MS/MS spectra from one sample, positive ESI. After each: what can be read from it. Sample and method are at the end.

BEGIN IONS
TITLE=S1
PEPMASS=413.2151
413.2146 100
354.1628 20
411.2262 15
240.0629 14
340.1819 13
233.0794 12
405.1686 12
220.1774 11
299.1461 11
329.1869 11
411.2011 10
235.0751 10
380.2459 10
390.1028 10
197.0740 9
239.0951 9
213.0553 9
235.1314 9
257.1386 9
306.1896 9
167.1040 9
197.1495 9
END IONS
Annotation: Composition C19H34NaO8+; not identified further. This ion alone may not settle the call. tR 3.9 min.

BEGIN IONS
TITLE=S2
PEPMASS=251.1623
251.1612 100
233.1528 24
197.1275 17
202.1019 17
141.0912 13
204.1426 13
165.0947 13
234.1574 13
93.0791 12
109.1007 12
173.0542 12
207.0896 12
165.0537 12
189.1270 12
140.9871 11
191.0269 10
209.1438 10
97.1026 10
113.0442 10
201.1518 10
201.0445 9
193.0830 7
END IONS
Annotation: Best ion formula, uncertain: C15H23O3+. A better scan would help confirm this. tR 3.9 min.

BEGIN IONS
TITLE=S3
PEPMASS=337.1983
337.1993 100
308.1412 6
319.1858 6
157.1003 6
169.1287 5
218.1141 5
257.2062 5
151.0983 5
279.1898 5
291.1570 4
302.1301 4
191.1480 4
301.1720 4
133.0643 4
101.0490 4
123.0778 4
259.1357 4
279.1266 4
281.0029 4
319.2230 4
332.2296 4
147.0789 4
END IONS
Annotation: Best ion formula, uncertain: C15H25N6O3+. A better scan would help confirm this. tR 3.9 min.

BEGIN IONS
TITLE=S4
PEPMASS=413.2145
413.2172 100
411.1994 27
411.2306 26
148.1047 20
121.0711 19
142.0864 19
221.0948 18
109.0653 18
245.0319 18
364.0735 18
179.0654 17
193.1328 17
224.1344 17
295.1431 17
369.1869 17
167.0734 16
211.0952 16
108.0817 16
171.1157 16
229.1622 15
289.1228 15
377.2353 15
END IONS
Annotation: Best ion formula, uncertain: C19H34NaO8+. This ion alone may not settle the call. Some main peaks are unassigned, so the spectrum may be mixed. tR 3.9 min.

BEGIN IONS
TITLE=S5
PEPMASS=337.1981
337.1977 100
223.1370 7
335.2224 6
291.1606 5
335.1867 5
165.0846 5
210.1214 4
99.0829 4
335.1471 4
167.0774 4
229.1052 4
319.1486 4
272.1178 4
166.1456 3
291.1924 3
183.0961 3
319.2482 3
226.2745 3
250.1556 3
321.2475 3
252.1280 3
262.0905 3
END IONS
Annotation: Best ion formula, uncertain: C15H25N6O3+. A better scan would help confirm this. tR 4.0 min.

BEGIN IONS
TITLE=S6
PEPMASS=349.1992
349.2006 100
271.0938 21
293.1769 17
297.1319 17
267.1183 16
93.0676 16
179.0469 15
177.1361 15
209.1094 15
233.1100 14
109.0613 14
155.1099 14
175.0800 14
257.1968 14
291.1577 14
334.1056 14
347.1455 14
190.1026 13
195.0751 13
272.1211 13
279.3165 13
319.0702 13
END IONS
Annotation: Best ion formula, uncertain: C20H29O5+. A better scan would help confirm this. Some main peaks are unassigned, so the spectrum may be mixed. tR 4.0 min.

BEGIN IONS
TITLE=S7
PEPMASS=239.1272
163.0740 100 C10H11O2+
105.0338 32 C7H5O+
164.0788 16
239.1274 8 C13H19O4+ precursor
147.1152 6 C11H15+
163.1237 5
163.0336 5
193.1245 5 C12H17O2+
175.1431 4
193.1577 4
223.0998 4
220.1332 4
221.1629 4
164.1085 4
149.0587 4
177.1280 4
203.1423 4
151.0689 3
END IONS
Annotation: C13H19O4+; most likely C13H18O4 as [M+H]+. No structure assigned. A better scan would help confirm this. Estimated probability 0.93. tR 4.0 min.
Chance of each structure for C13H18O4 [M+H]+: 1-(2-hydroxypropoxy)propan-2-yl benzoate, CC(O)COCC(C)OC(=O)c1ccccc1, p=17%; 1-(1-hydroxypropan-2-yloxy)propan-2-yl benzoate, CC(CO)OCC(C)OC(=O)c1ccccc1, p=8%; 2-(2-hydroxypropoxy)propyl benzoate, CC(O)COC(C)COC(=O)c1ccccc1, p=8%; 3-(3-hydroxypropoxy)propyl benzoate, O=C(OCCCOCCCO)c1ccccc1, p=5%; 2-(1-hydroxypropan-2-yloxy)propyl benzoate, CC(CO)OC(C)COC(=O)c1ccccc1, p=4%; none of these, p=58%

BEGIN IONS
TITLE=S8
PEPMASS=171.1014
171.1007 100 C9H15O3+ precursor
107.0858 45 C8H11+
111.0424 25 C6H7O2+
101.0251 24 C4H5O3+
99.0453 23 C5H7O2+
153.1017 17
117.0722 14
79.0535 12 C6H7+
91.0566 11
125.0930 11
135.0898 10
92.0560 10
97.0987 9
100.0506 9
112.0281 9
99.0076 9 C4H3O3+
109.0550 9
107.0697 8 C4H11O3+
85.0661 8 C5H9O+
100.9910 7
115.0391 6 C5H7O3+
98.1041 5
END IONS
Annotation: Best ion formula, uncertain: C9H15O3+. Estimated probability 0.84. tR 4.0 min.
Chance of each structure for C9H14O3 [M+H]+: 5-methyl-3-(2-oxobutyl)-dihydrofuran-2-one, CCC(=O)CC1CC(C)OC1=O, p=14%; 3-(1-Hydroxy-2-methylproyl)-4-methyl-2(5H)-furanone, CC1=C(C(O)C(C)C)C(=O)OC1, p=8%; 2-hydroxybicyclo[3.2.1]octane-1-carboxylic acid, O=C(O)C12CCC(CCC1O)C2, p=5%; none of these, p=73%

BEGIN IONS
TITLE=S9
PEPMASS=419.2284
401.2187 100 C20H33O8+
231.1229 100 C11H19O5+
227.1293 63 C12H19O4+
245.1409 60 C12H21O5+
175.0981 36 C8H15O4+
213.1121 36 C11H17O4+
402.2150 33
125.0971 30 C8H13O+
286.1302 27
383.2034 27 C20H31O7+
287.1299 22 C17H19O4+
246.1440 22
157.0849 19 C8H13O3+
232.1264 17
135.0845 17
189.1134 17 C9H17O4+
401.2563 16
228.1364 12
326.1815 12
214.1154 12
269.0811 11
143.1065 11 C8H15O2+
END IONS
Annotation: Best ion formula, uncertain: C20H35O9+. tR 4.1 min.

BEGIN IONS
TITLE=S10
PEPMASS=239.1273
163.0758 100 C10H11O2+
105.0341 19 C7H5O+
117.0916 19 C6H13O2+
95.0512 12
210.0927 12
209.0461 12
79.0553 12 C6H7+
229.0842 11
101.0572 11
149.0978 10 C10H13O+
213.0472 10
221.1514 10
164.0781 9
211.1678 9
163.0540 8
187.1142 7
163.9123 3
END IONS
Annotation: C13H19O4+; most likely C13H18O4 as [M+H]+. No structure assigned. Estimated probability 0.72. tR 4.1 min.
Chance of each structure for C13H18O4 [M+H]+: 1-(2-hydroxypropoxy)propan-2-yl benzoate, CC(O)COCC(C)OC(=O)c1ccccc1, p=38%; 1-(1-hydroxypropan-2-yloxy)propan-2-yl benzoate, CC(CO)OCC(C)OC(=O)c1ccccc1, p=7%; none of these, p=55%

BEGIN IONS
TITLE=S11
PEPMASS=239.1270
163.0771 100 C10H11O2+
105.0326 29 C7H5O+
164.0782 27
77.0637 12
117.0897 12 C6H13O2+
123.0437 11 C7H7O2+
239.1299 10 C13H19O4+ precursor
82.9571 9
194.1531 9
229.0905 9
97.1009 9 C7H13+
105.0661 9
123.1113 9
137.1012 9
221.1161 9 C13H17O3+
141.1270 8 C9H17O+
111.1196 8
119.0813 8
188.0854 8
106.0544 7
123.0825 7
223.8757 7
END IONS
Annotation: C13H19O4+; most likely C13H18O4 as [M+H]+. No structure assigned. Estimated probability 0.82. tR 4.1 min.
Chance of each structure for C13H18O4 [M+H]+: 1-(2-hydroxypropoxy)propan-2-yl benzoate, CC(O)COCC(C)OC(=O)c1ccccc1, p=38%; 1-(1-hydroxypropan-2-yloxy)propan-2-yl benzoate, CC(CO)OCC(C)OC(=O)c1ccccc1, p=9%; none of these, p=53%

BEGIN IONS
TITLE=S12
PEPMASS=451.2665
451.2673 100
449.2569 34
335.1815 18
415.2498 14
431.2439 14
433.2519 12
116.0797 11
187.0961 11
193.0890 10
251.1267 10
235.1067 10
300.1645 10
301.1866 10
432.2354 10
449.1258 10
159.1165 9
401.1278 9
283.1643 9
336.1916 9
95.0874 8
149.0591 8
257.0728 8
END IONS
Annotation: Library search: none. No formula scored well. Precursor loses 2 H2O to 415.2498. Fragments with one fitting formula: 95.0874 C7H11+. tR 4.1 min.

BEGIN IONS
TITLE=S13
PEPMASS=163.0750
163.0741 100 C10H11O2+ precursor
105.0329 77 C7H5O+
84.9607 29
145.0720 23
END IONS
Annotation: Best ion formula, uncertain: C10H11O2+. Possibly formed in the source. Estimated probability 0.89. tR 4.1 min.

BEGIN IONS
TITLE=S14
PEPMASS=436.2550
401.2138 100 C20H33O8+
213.1107 40 C11H17O4+
171.1017 27 C9H15O3+
402.2248 27
227.1265 25 C12H19O4+
245.1390 20 C12H21O5+
431.3723 19
279.1474 18
232.1329 17 C14H18NO2+
253.2302 17
319.1619 17
337.1625 17 C18H25O6+
113.1017 16
424.1316 16
189.0947 16
231.1225 16 C11H19O5+
238.1211 15 C16H16NO+
126.0967 15
244.1233 15
251.0861 15
287.1596 15
434.2608 15
END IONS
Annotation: Best ion formula, uncertain: C20H38NO9+. tR 4.1 min.

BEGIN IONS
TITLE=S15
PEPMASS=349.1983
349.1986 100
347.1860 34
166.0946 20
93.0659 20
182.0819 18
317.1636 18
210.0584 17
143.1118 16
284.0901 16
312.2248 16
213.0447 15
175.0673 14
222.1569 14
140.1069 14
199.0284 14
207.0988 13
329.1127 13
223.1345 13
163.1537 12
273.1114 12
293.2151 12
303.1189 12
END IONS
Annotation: Best ion formula, uncertain: C20H29O5+. A better scan would help confirm this. Some main peaks are unassigned, so the spectrum may be mixed. tR 4.1 min.

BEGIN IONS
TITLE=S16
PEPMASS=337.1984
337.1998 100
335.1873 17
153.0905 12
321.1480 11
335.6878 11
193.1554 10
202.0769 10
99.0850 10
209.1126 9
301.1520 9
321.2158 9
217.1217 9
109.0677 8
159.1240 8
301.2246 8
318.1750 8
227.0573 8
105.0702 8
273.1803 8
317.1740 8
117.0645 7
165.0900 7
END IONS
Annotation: Best ion formula, uncertain: C15H25N6O3+. A better scan would help confirm this. tR 4.2 min.

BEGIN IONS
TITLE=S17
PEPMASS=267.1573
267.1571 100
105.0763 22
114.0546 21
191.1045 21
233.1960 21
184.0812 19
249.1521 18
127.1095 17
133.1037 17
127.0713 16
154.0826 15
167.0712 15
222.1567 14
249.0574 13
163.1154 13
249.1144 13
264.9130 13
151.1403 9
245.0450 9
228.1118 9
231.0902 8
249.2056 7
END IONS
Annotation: Best ion formula, uncertain: C15H23O4+. A better scan would help confirm this. Some main peaks are unassigned, so the spectrum may be mixed. tR 4.2 min.

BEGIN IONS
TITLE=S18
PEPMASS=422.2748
387.2384 100 C21H33F2O4+
245.1404 46 C12H21O5+
388.2403 41
246.1424 38
107.0876 27 C5H12FO+
125.0951 27 C8H13O+
203.0517 20
420.2438 20
231.1322 20
209.1094 19
263.0861 19
350.2060 18
405.2471 18 C21H35F2O5+
97.1007 17 C7H13+
375.2144 17
195.0418 16
94.0751 15
171.1029 15 C9H15O3+
285.0470 15
406.2648 15
193.0860 15
163.0780 14 C7H12FO3+
END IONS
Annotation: Best ion formula, uncertain: C21H38F2NO5+. A better scan would help confirm this. Estimated probability 0.70. tR 4.2 min.
Chance of each structure for C21H34F2O5 [M+NH4]+: cobiprostone, CCC(C)CC(F)(F)C1(O)CCC2C(CC(=O)C2CCCCCCC(=O)O)O1, p=30%; none of these, p=70%

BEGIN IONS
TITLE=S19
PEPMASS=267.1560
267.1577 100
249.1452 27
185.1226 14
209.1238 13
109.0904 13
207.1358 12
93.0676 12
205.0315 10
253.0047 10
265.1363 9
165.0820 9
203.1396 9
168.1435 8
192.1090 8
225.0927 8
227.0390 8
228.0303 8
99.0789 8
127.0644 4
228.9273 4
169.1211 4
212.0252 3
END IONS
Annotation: Best ion formula, uncertain: C15H23O4+. A better scan would help confirm this. tR 4.2 min.

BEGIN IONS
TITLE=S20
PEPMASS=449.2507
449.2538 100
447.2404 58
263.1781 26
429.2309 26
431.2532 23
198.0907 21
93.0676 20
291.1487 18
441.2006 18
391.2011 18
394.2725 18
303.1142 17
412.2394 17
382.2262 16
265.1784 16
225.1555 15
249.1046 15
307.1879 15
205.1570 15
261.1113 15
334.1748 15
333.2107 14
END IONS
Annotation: Best ion formula, uncertain: C25H37O7+. A better scan would help confirm this. Some main peaks are unassigned, so the spectrum may be mixed. tR 4.2 min.

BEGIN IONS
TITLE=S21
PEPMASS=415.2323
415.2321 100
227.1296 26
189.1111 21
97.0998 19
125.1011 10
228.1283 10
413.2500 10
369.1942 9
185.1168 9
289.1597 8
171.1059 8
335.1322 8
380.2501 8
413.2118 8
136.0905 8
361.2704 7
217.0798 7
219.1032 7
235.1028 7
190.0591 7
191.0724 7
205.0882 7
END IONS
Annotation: Composition C21H35O8+; not identified further. A better scan would help confirm this. tR 4.3 min.

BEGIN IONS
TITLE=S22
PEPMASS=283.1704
107.0497 100 C7H7O+
283.1709 65 C19H23O2+ precursor
189.1245 26
147.0827 11
190.1308 11
121.0635 9 C8H9O+
221.1634 8
121.1065 7
259.0914 7
201.0816 7
211.1362 7
181.0862 7
162.1351 7
167.1098 7
225.0871 7
93.1081 6
185.0904 6
125.0946 6 C8H13O+
183.0612 6
151.0913 6
191.1292 6
265.1427 6
END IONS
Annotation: C19H23O2+; most likely C19H22O2 as [M+H]+. No structure assigned. A better scan would help confirm this. Estimated probability 0.73. tR 4.3 min.

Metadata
Acquired on: maXis
Sample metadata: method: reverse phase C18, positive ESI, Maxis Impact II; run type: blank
Study: Lululemon clothes study
